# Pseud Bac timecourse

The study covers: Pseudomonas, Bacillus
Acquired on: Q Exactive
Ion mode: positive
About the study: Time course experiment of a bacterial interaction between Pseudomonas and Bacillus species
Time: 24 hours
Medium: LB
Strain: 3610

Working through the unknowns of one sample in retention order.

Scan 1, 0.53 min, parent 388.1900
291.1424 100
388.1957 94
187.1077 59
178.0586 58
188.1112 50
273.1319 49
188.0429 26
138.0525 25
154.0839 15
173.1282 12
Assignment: Low-mass fragments fit 173.1282 C8H17N2O2+. Candidate ion formulas, none certain: C17H30N3O5S+, score 0.10.

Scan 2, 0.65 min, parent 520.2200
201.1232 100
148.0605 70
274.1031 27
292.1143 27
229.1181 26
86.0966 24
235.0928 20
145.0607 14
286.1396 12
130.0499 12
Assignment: Low-mass fragments fit 148.0605 C5H10NO4+, 145.0607 C5H9N2O3+, 130.0499 C5H8NO3+, 86.0966 C5H12N+. Commonly read as 86.0966 (leucine or isoleucine immonium), though other structures fit.

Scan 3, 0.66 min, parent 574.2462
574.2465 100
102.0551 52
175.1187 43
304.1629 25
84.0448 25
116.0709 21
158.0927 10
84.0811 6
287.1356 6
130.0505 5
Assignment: Low-mass fragments fit 158.0927 C6H12N3O2+, 116.0709 C5H10NO2+, 102.0551 C4H8NO2+, 84.0811 C5H10N+, 84.0448 C4H6NO+. Commonly read as 84.0448 (glutamate or glutamine fragment), though other structures fit.

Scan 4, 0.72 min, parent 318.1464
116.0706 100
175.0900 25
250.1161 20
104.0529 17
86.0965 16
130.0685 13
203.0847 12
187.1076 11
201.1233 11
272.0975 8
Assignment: Low-mass fragments fit 116.0706 C5H10NO2+, 86.0965 C5H12N+. Commonly read as 86.0965 (leucine or isoleucine immonium), though other structures fit.

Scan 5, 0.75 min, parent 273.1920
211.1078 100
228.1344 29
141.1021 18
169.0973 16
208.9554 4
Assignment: Precursor loses C2H7N to 228.1344. Low-mass fragments fit 169.0973 C8H13N2O2+, 141.1021 C7H13N2O+. Candidate ion formulas, none certain: C12H25N4O3+, score 0.12.

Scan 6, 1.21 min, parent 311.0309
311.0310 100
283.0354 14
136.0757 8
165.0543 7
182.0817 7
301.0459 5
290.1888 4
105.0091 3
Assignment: Precursor loses CO to 283.0354.

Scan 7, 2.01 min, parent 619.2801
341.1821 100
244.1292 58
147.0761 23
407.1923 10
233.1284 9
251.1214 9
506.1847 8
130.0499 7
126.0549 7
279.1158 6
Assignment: Low-mass fragments fit 147.0761 C5H11N2O3+, 130.0499 C5H8NO3+, 126.0549 C6H8NO2+. Candidate ion formulas, none certain: C30H43N4O8S+, score 0.16.

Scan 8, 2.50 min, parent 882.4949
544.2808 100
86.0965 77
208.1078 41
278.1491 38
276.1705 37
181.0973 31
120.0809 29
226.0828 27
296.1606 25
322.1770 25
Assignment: Low-mass fragments fit 120.0809 C8H10N+, 86.0965 C5H12N+. Commonly read as 120.0809 (phenylalanine immonium), 86.0965 (leucine or isoleucine immonium), though other structures fit.

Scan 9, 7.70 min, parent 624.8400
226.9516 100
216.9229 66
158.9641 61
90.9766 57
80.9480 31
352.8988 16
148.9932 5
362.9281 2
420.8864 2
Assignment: Reads as inorganic or metal-containing ion.

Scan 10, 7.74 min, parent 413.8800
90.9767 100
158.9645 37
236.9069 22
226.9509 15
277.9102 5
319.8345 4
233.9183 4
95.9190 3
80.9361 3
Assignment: Reads as inorganic or metal-containing ion.

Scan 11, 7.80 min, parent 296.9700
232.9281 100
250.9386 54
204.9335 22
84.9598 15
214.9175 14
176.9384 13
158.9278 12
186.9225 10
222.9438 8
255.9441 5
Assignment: Reads as inorganic or metal-containing ion.
